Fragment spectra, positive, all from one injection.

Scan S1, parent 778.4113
m/z=84.0810, I=235 (C5H10N+); m/z=86.0967, I=678 (C5H12N+); m/z=120.0812, I=607 (C8H10N+); m/z=129.1028, I=330 (C6H13N2O+); m/z=130.0868, I=262 (C6H12NO2+); m/z=147.1134, I=307 (C6H15N2O2+); m/z=217.0976, I=181 (C12H13N2O2+); m/z=234.1241, I=999 (C12H16N3O2+); m/z=262.1191, I=403 (C13H16N3O3+); m/z=375.2033, I=200
ID: Likely formula C35H55N9O11 ([M+H]+, ion C35H56N9O11+). (p = 0.76). Retention 116 s.

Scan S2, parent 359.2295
m/z=72.0812, I=72 (C4H10N+); m/z=86.0966, I=999 (C5H12N+); m/z=87.0999, I=53; m/z=118.0866, I=65 (C5H12NO2+); m/z=131.1185, I=156 (C6H15N2O+); m/z=183.1136, I=75 (C9H15N2O2+); m/z=225.1238, I=61 (C11H17N2O3+); m/z=228.1347, I=133 (C10H18N3O3+); m/z=229.1188, I=77 (C10H17N2O4+); m/z=242.1503, I=115 (C11H20N3O3+)
ID: Tentatively Ile-Gln-Val, CCC(C)C(N)C(=O)NC(CCC(N)=O)C(=O)NC(C(=O)O)C(C)C or a related isomer (C16H30N4O5, [M+H]+). (p = 0.52). Retention 107 s.
Structure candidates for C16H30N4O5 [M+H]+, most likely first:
  Ile-Gln-Val, CCC(C)C(N)C(=O)NC(CCC(N)=O)C(=O)NC(C(=O)O)C(C)C (0.38)
  Leu-Gln-Val, CC(C)CC(N)C(=O)NC(CCC(N)=O)C(=O)NC(C(=O)O)C(C)C (0.11)
  none of these (0.51)

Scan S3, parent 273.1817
m/z=70.0656, I=310 (C4H8N+); m/z=72.0812, I=190 (C4H10N+); m/z=84.0811, I=285 (C5H10N+); m/z=86.0967, I=875 (C5H12N+); m/z=120.0814, I=161 (C8H10N+); m/z=125.0966, I=195 (C8H13O+); m/z=209.1080, I=268; m/z=255.1134, I=689; m/z=255.1708, I=259 (C13H23N2O3+); m/z=273.1815, I=999 (precursor)
ID: Tentative composition C13H25N2O4+. (p = 0.78). Retention 120 s.

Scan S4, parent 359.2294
m/z=70.0655, I=248 (C4H8N+); m/z=72.0812, I=183 (C4H10N+); m/z=86.0966, I=999 (C5H12N+); m/z=120.0812, I=138 (C8H10N+); m/z=130.0869, I=88 (C6H12NO2+); m/z=141.1029, I=106 (C7H13N2O+); m/z=155.1183, I=163 (C8H15N2O+); m/z=183.1135, I=197 (C9H15N2O2+); m/z=200.1402, I=808 (C9H18N3O2+); m/z=228.1346, I=202 (C10H18N3O3+)
ID: Tentatively Asn-Leu-Ile, CCC(C)C(NC(=O)C(CC(C)C)NC(=O)C(N)CC(N)=O)C(=O)O or a related isomer (C16H30N4O5, [M+H]+). Likely class: Polypeptides. (p = 0.52). Retention 129 s.

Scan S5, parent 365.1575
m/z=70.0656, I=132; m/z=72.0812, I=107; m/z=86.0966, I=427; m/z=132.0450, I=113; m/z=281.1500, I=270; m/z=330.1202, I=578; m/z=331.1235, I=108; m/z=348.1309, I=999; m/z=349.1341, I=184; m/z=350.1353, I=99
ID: Precursor loses NH3 to 348.1309, H2O + NH3 to 330.1202. Small ions: 86.0966 C5H12N+, 72.0812 C4H10N+, 70.0656 C4H8N+. No confident formula. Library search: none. Retention 109 s.

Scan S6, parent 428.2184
m/z=70.0655, I=183 (C4H8N+); m/z=72.0812, I=539 (C4H10N+); m/z=84.0810, I=82 (C5H10N+); m/z=86.0966, I=449 (C5H12N+); m/z=116.0710, I=113 (C5H10NO2+); m/z=120.0813, I=999 (C8H10N+); m/z=121.0845, I=86; m/z=136.0764, I=79 (C8H10NO+); m/z=219.1496, I=472 (C13H19N2O+); m/z=247.1446, I=116 (C14H19N2O2+)
ID: Tentatively Val-Phe-Tyr, CC(C)C(N)C(=O)NC(Cc1ccccc1)C(=O)NC(Cc1ccc(O)cc1)C(=O)O or a related isomer (C23H29N3O5, [M+H]+). Likely class: Polypeptides. (p = 0.64). Retention 135 s.
Structure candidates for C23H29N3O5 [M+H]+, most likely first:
  Val-Phe-Tyr, CC(C)C(N)C(=O)NC(Cc1ccccc1)C(=O)NC(Cc1ccc(O)cc1)C(=O)O (0.64)
  Phe-Val-Tyr, CC(C)C(NC(=O)C(N)Cc1ccccc1)C(=O)NC(Cc1ccc(O)cc1)C(=O)O (0.09)
  none of these (0.27)

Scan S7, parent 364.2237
m/z=70.0655, I=39; m/z=72.0812, I=999 (C4H10N+); m/z=73.0845, I=48; m/z=86.0966, I=112 (C5H12N+); m/z=120.0812, I=81 (C8H10N+); m/z=166.0867, I=82 (C9H12NO2+); m/z=171.1496, I=726 (C9H19N2O+); m/z=172.1529, I=66; m/z=199.1450, I=263 (C10H19N2O2+); m/z=265.1550, I=38
ID: Likely Val-Val-Phe, CC(C)C(N)C(=O)NC(C(=O)NC(Cc1ccccc1)C(=O)O)C(C)C or a close isomer (C19H29N3O4, [M+H]+). Likely class: Polypeptides. (p = 0.75). Retention 138 s.
Structure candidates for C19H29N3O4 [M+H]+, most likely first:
  Val-Val-Phe, CC(C)C(N)C(=O)NC(C(=O)NC(Cc1ccccc1)C(=O)O)C(C)C (0.75)
  none of these (0.25)

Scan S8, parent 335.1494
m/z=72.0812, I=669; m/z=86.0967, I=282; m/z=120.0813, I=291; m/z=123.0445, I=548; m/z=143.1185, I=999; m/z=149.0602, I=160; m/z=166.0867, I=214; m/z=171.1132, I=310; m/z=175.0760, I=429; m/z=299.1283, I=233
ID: Precursor loses 2 H2O to 299.1283. Small ions: 171.1132 C8H15N2O2+, 143.1185 C7H15N2O+, 123.0445 C7H7O2+, 120.0813 C8H10N+, 86.0967 C5H12N+, 72.0812 C4H10N+. No confident formula. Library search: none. Retention 125 s.

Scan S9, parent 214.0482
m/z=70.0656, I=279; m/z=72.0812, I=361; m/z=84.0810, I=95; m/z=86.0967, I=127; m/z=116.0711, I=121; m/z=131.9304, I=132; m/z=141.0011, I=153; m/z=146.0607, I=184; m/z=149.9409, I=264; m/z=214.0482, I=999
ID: Tentative composition C10H9NNaO3+. Retention 122 s.

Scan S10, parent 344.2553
m/z=72.0811, I=277 (C4H10N+); m/z=86.0966, I=999 (C5H12N+); m/z=132.1025, I=58 (C6H14NO2+); m/z=142.1232, I=76 (C8H16NO+); m/z=185.1656, I=441 (C10H21N2O+); m/z=187.1448, I=143 (C9H19N2O2+); m/z=199.1814, I=71 (C11H23N2O+); m/z=213.1604, I=134 (C11H21N2O2+); m/z=215.1395, I=132 (C10H19N2O3+); m/z=233.1500, I=83 (C10H21N2O4+)
ID: Tentatively Val-Leu-Ile, CCC(C)C(NC(=O)C(CC(C)C)NC(=O)C(N)C(C)C)C(=O)O or a related isomer (C17H33N3O4, [M+H]+). Likely class: Polypeptides. (p = 0.51). Retention 137 s.
Structure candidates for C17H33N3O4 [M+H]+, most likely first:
  Val-Ile-Ile, CCC(C)C(NC(=O)C(NC(=O)C(N)C(C)C)C(C)CC)C(=O)O (0.06)
  Val-Ile-Leu, CCC(C)C(NC(=O)C(N)C(C)C)C(=O)NC(CC(C)C)C(=O)O (0.04)
  Val-Leu-Ile, CCC(C)C(NC(=O)C(CC(C)C)NC(=O)C(N)C(C)C)C(=O)O (0.03)
  none of these (0.87)

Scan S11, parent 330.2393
m/z=70.0655, I=60 (C4H8N+); m/z=72.0812, I=765 (C4H10N+); m/z=86.0967, I=999 (C5H12N+); m/z=120.0812, I=68 (C8H10N+); m/z=136.0764, I=106 (C8H10NO+); m/z=137.0797, I=66; m/z=185.1656, I=634 (C10H21N2O+); m/z=186.1690, I=73; m/z=213.1605, I=258 (C11H21N2O2+); m/z=231.1707, I=102 (C11H23N2O3+)
ID: Likely formula C16H31N3O4 ([M+H]+, ion C16H32N3O4+). Likely class: Polypeptides. (p = 1.00). Retention 118 s.
Structure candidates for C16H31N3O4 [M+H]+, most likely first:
  Leu-Val-Val, CC(C)CC(N)C(=O)NC(C(=O)NC(C(=O)O)C(C)C)C(C)C (0.11)
  Ile-Val-Val, CCC(C)C(N)C(=O)NC(C(=O)NC(C(=O)O)C(C)C)C(C)C (0.05)
  Val-Ile-Val, CCC(C)C(NC(=O)C(N)C(C)C)C(=O)NC(C(=O)O)C(C)C (0.05)
  Val-Leu-Val, CC(C)CC(NC(=O)C(N)C(C)C)C(=O)NC(C(=O)O)C(C)C (0.03)
  none of these (0.76)

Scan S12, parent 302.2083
m/z=75.0556, I=120 (C2H7N2O+); m/z=86.0966, I=856 (C5H12N+); m/z=87.0999, I=52; m/z=120.0812, I=38; m/z=132.1025, I=138 (C6H14NO2+); m/z=143.1185, I=999 (C7H15N2O+); m/z=144.1217, I=83; m/z=162.0552, I=68 (C9H8NO2+); m/z=171.1132, I=211 (C8H15N2O2+); m/z=189.1241, I=52 (C8H17N2O3+)
ID: Tentatively Gly-Leu-Ile, CCC(C)C(NC(=O)C(CC(C)C)NC(=O)CN)C(=O)O or a related isomer (C14H27N3O4, [M+H]+). (p = 0.50). Retention 131 s.
Structure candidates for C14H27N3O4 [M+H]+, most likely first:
  Gly-Ile-Ile, CCC(C)C(NC(=O)C(NC(=O)CN)C(C)CC)C(=O)O (0.17)
  Gly-Leu-Ile, CCC(C)C(NC(=O)C(CC(C)C)NC(=O)CN)C(=O)O (0.05)
  Gly-Ile-Leu, CCC(C)C(NC(=O)CN)C(=O)NC(CC(C)C)C(=O)O (0.04)
  none of these (0.74)

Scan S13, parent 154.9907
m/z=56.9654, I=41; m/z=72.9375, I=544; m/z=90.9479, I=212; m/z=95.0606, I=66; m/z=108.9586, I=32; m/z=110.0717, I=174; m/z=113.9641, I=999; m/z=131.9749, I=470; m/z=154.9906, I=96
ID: Reads as inorganic or metal-containing ion. (p = 0.80). Retention 134 s.

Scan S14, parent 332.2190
m/z=60.0449, I=68 (C2H6NO+); m/z=84.0810, I=41 (C5H10N+); m/z=86.0967, I=393 (C5H12N+); m/z=87.0555, I=86 (C3H7N2O+); m/z=116.0710, I=41 (C5H10NO2+); m/z=120.0813, I=53 (C8H10N+); m/z=128.1075, I=76 (C7H14NO+); m/z=173.1291, I=999 (C8H17N2O2+); m/z=174.1324, I=90; m/z=201.1243, I=164 (C9H17N2O3+)
ID: Tentatively Ser-Ile-Leu, CCC(C)C(NC(=O)C(N)CO)C(=O)NC(CC(C)C)C(=O)O or a related isomer (C15H29N3O5, [M+H]+). Likely class: Carboxylic acids and derivatives. (p = 0.51). Retention 128 s.
Structure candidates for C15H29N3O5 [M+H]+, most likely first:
  Ser-Ile-Ile, CCC(C)C(NC(=O)C(NC(=O)C(N)CO)C(C)CC)C(=O)O (0.16)
  Ser-Ile-Leu, CCC(C)C(NC(=O)C(N)CO)C(=O)NC(CC(C)C)C(=O)O (0.10)
  Ser-Leu-Leu, CC(C)CC(NC(=O)C(CC(C)C)NC(=O)C(N)CO)C(=O)O (0.04)
  Ser-Leu-Ile, CCC(C)C(NC(=O)C(CC(C)C)NC(=O)C(N)CO)C(=O)O (0.04)
  none of these (0.66)

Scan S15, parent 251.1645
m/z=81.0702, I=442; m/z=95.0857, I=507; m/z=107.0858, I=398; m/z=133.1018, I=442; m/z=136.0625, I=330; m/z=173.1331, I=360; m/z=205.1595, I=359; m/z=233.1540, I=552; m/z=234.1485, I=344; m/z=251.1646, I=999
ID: Precursor loses H2O to 233.1540, CH2O2 to 205.1595. Small ions: 173.1331 C13H17+, 133.1018 C10H13+, 107.0858 C8H11+, 95.0857 C7H11+, 81.0702 C6H9+. No confident formula. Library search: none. Retention 116 s.

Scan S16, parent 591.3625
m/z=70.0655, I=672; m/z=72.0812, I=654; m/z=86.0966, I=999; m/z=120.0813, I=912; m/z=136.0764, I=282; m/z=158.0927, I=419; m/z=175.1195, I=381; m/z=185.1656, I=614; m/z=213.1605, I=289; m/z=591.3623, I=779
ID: Small ions: 158.0927 C6H12N3O2+, 136.0764 C8H10NO+, 120.0813 C8H10N+, 86.0966 C5H12N+, 72.0812 C4H10N+, 70.0655 C4H8N+. No confident formula. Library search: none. Retention 126 s.

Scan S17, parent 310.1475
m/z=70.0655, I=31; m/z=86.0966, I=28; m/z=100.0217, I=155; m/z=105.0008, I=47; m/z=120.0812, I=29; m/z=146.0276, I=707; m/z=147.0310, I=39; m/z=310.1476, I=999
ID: Candidate ion formulas, none certain: C16H24NO3S+ (score 0.90, explains 82%). The first would be C16H23NO3S as [M+H]+. Assuming C16H24NO3S+: assigned ions: 146.0276 C5H8NO2S+, 120.0812 C8H10N+, 105.0008 C3H5O2S+, 100.0217 C4H6NS+, 70.0655 C4H8N+. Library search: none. Retention 100 s.

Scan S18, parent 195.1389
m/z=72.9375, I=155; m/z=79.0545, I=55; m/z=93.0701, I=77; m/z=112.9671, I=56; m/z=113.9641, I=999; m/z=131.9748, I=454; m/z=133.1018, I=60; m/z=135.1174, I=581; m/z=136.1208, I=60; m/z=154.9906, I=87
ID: Likely formula C12H18O2 ([M+H]+, ion C12H19O2+). Some main peaks are unassigned, so the spectrum may be mixed. Retention 133 s.

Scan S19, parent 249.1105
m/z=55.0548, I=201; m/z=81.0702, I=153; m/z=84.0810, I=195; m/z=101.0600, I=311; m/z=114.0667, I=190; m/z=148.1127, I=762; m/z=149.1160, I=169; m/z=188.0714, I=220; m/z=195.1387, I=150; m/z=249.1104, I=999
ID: Small ions: 114.0667 C4H8N3O+, 101.0600 C5H9O2+, 84.0810 C5H10N+, 81.0702 C6H9+, 55.0548 C4H7+. No confident formula. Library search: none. Retention 137 s.

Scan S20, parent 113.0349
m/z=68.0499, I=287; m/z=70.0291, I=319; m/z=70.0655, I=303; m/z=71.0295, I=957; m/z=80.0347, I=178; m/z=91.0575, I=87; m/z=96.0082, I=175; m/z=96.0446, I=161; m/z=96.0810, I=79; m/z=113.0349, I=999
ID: Ion formula C4H5N2O2+; adduct and structure open. Some main peaks are unassigned, so the spectrum may be mixed. Retention 135 s.

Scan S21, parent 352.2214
m/z=70.0655, I=403 (C4H8N+); m/z=72.0812, I=463 (C4H10N+); m/z=86.0967, I=929 (C5H12N+); m/z=120.0813, I=525 (C8H10N+); m/z=150.0554, I=454 (C8H8NO2+); m/z=152.0710, I=364 (C8H10NO2+); m/z=159.1131, I=679 (C7H15N2O2+); m/z=182.0819, I=346 (C9H12NO3+); m/z=239.1370, I=412 (C10H20N2NaO3+); m/z=352.2215, I=999 (precursor)
ID: Likely formula C16H31N3O4 ([M+Na]+, ion C16H31N3NaO4+). A better scan would help confirm this. (p = 0.87). Retention 125 s.

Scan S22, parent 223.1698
m/z=81.0701, I=612 (C6H9+); m/z=95.0857, I=999 (C7H11+); m/z=107.0858, I=396 (C8H11+); m/z=109.1015, I=390 (C8H13+); m/z=113.9641, I=508; m/z=123.1172, I=328 (C9H15+); m/z=141.9591, I=574; m/z=159.9694, I=668; m/z=163.1483, I=306 (C12H19+); m/z=223.1696, I=315 (precursor)
ID: Likely formula C14H22O2 ([M+H]+, ion C14H23O2+). (p = 0.79). Retention 127 s.

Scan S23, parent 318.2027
m/z=60.0449, I=94 (C2H6NO+); m/z=70.0655, I=138 (C4H8N+); m/z=72.0812, I=328 (C4H10N+); m/z=86.0967, I=436 (C5H12N+); m/z=87.0555, I=140 (C3H7N2O+); m/z=114.0918, I=101 (C6H12NO+); m/z=159.1131, I=999 (C7H15N2O2+); m/z=160.1163, I=78; m/z=173.1291, I=332 (C8H17N2O2+); m/z=187.1085, I=217 (C8H15N2O3+)
ID: Tentatively Ser-Val-Leu, CC(C)CC(NC(=O)C(NC(=O)C(N)CO)C(C)C)C(=O)O or a related isomer (C14H27N3O5, [M+H]+). Likely class: Carboxylic acids and derivatives. (p = 0.52). Retention 106 s.
Structure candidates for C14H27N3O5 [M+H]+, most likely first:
  Ser-Val-Ile, CCC(C)C(NC(=O)C(NC(=O)C(N)CO)C(C)C)C(=O)O (0.20)
  Ser-Val-Leu, CC(C)CC(NC(=O)C(NC(=O)C(N)CO)C(C)C)C(=O)O (0.15)
  Ser-Leu-Val, CC(C)CC(NC(=O)C(N)CO)C(=O)NC(C(=O)O)C(C)C (0.07)
  none of these (0.58)

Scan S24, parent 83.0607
m/z=53.0028, I=96; m/z=55.0548, I=105; m/z=56.0501, I=999 (C3H6N+); m/z=59.0497, I=234; m/z=60.0449, I=31; m/z=61.0289, I=44; m/z=67.0547, I=42; m/z=74.0604, I=30; m/z=74.0968, I=125; m/z=83.0607, I=494 (precursor)
ID: [M+H]+ of C4H6N2; best candidate, uncertain: Fomepizole, Cc1cn[nH]c1. Likely class: Azoles. (p = 0.62). Retention 113 s.
Structure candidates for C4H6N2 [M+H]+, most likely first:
  Fomepizole, Cc1cn[nH]c1 (0.62)
  4-methylimidazole, Cc1cnc[nH]1 (0.06)
  none of these (0.32)

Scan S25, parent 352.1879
m/z=72.0812, I=489 (C4H10N+); m/z=86.0967, I=263 (C5H12N+); m/z=120.0813, I=267 (C8H10N+); m/z=136.0764, I=219 (C8H10NO+); m/z=154.0843, I=158; m/z=159.1131, I=999 (C7H15N2O2+); m/z=166.0867, I=266 (C9H12NO2+); m/z=187.1085, I=296 (C8H15N2O3+); m/z=239.1370, I=420; m/z=253.1188, I=120 (C12H17N2O4+)
ID: Tentatively Val-Ser-Phe, CC(C)C(N)C(=O)NC(CO)C(=O)NC(Cc1ccccc1)C(=O)O or a related isomer (C17H25N3O5, [M+H]+). Likely class: Polypeptides. (p = 0.69). Retention 123 s.
Structure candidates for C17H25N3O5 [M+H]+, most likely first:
  Val-Ser-Phe, CC(C)C(N)C(=O)NC(CO)C(=O)NC(Cc1ccccc1)C(=O)O (0.69)
  Ser-Val-Phe, CC(C)C(NC(=O)C(N)CO)C(=O)NC(Cc1ccccc1)C(=O)O (0.04)
  none of these (0.27)

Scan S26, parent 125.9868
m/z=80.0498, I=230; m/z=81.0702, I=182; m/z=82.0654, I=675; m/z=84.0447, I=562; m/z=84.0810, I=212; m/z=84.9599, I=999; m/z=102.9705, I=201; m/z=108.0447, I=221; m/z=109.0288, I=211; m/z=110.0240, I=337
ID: No confident formula. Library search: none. Retention 110 s.

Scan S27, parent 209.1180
m/z=84.9599, I=999; m/z=107.0858, I=265 (C8H11+); m/z=124.0762, I=262; m/z=131.0861, I=688 (C10H11+); m/z=143.9974, I=273; m/z=145.1018, I=285 (C11H13+); m/z=149.0966, I=490 (C10H13O+); m/z=163.1120, I=340 (C11H15O+); m/z=191.1074, I=280 (C12H15O2+); m/z=209.1180, I=319 (precursor)
ID: Ion formula C12H17O3+; adduct and structure open. (p = 1.00). Retention 139 s.

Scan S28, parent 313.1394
m/z=70.0655, I=404 (C4H8N+); m/z=72.0812, I=416 (C4H10N+); m/z=86.0966, I=916 (C5H12N+); m/z=208.0975, I=576 (C11H14NO3+); m/z=209.0273, I=462; m/z=210.1131, I=367 (C11H16NO3+); m/z=236.0921, I=999 (C12H14NO4+); m/z=253.1188, I=456 (C12H17N2O4+); m/z=260.0921, I=375 (C14H14NO4+); m/z=278.1027, I=829 (C14H16NO5+)
ID: Tentative composition C14H21N2O6+. (p = 0.76). Retention 117 s.

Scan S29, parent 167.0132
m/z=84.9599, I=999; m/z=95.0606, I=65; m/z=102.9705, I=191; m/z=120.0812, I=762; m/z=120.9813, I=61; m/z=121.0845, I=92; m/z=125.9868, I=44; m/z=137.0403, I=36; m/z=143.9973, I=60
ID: Probably not a sample metabolite as such: calcium adduct ion, CaC5H7N2O2+. (p = 0.86). Retention 123 s.

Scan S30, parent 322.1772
m/z=70.0656, I=194 (C4H8N+); m/z=72.0812, I=522 (C4H10N+); m/z=84.0810, I=229 (C5H10N+); m/z=86.0966, I=445 (C5H12N+); m/z=110.0716, I=73 (C5H8N3+); m/z=120.0813, I=865 (C8H10N+); m/z=124.0763, I=98 (C7H10NO+); m/z=129.1028, I=999 (C6H13N2O+); m/z=157.0974, I=185 (C7H13N2O2+); m/z=166.0867, I=353 (C9H12NO2+)
ID: Tentatively Val-Gly-Phe, CC(C)C(N)C(=O)NCC(=O)NC(Cc1ccccc1)C(=O)O or a related isomer (C16H23N3O4, [M+H]+). (p = 0.64). Retention 125 s.
Structure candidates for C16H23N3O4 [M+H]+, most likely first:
  Val-Gly-Phe, CC(C)C(N)C(=O)NCC(=O)NC(Cc1ccccc1)C(=O)O (0.64)
  none of these (0.36)

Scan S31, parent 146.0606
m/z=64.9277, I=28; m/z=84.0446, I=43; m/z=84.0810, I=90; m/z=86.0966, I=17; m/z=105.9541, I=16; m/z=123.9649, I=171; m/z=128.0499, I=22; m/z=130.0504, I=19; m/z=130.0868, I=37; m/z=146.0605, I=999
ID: Tentative composition C9H8NO+. Retention 133 s.

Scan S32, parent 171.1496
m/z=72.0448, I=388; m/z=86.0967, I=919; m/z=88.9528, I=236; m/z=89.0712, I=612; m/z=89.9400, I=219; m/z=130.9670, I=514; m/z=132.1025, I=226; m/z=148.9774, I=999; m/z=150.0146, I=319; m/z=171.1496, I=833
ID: Ion formula C9H19N2O+; adduct and structure open. Some main peaks are unassigned, so the spectrum may be mixed. Retention 126 s.

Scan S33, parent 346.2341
m/z=70.0656, I=110 (C4H8N+); m/z=72.0812, I=96 (C4H10N+); m/z=84.0811, I=213 (C5H10N+); m/z=86.0967, I=478 (C5H12N+); m/z=101.0713, I=141 (C4H9N2O+); m/z=120.0813, I=297 (C8H10N+); m/z=166.0867, I=91 (C9H12NO2+); m/z=187.1449, I=999 (C9H19N2O2+); m/z=188.1483, I=92; m/z=215.1395, I=169 (C10H19N2O3+)
ID: Tentatively Thr-Leu-Ile, CCC(C)C(NC(=O)C(CC(C)C)NC(=O)C(N)C(C)O)C(=O)O or a related isomer (C16H31N3O5, [M+H]+). Likely class: Polypeptides. (p = 0.52). Retention 127 s.
Structure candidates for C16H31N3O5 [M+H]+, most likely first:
  Thr-Ile-Ile, CCC(C)C(NC(=O)C(NC(=O)C(N)C(C)O)C(C)CC)C(=O)O (0.18)
  Thr-Leu-Ile, CCC(C)C(NC(=O)C(CC(C)C)NC(=O)C(N)C(C)O)C(=O)O (0.05)
  Thr-Ile-Leu, CCC(C)C(NC(=O)C(N)C(C)O)C(=O)NC(CC(C)C)C(=O)O (0.04)
  none of these (0.73)

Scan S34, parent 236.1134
m/z=57.0340, I=111 (C3H5O+); m/z=69.0703, I=101 (C5H9+); m/z=84.0810, I=170; m/z=108.0448, I=111; m/z=120.0812, I=146; m/z=121.0653, I=192 (C8H9O+); m/z=135.0810, I=143; m/z=148.0763, I=141; m/z=159.0655, I=999 (C7H11O4+); m/z=219.0657, I=176
ID: Tentative composition C9H18NO6+. (p = 0.66). Retention 111 s.
Structure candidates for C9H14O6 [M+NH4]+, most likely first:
  triacetin, CC(=O)OCC(COC(C)=O)OC(C)=O (0.36)
  none of these (0.64)

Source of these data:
Organism or sample type: Mus musculus
Mass spectrometer: Q-Exactive
Study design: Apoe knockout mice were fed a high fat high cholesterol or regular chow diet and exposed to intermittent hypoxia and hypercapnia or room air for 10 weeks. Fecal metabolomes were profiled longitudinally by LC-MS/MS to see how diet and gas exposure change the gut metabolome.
Genotype: Apoe knockout
Material: feces
Title: ApoEKO IHC mousegut
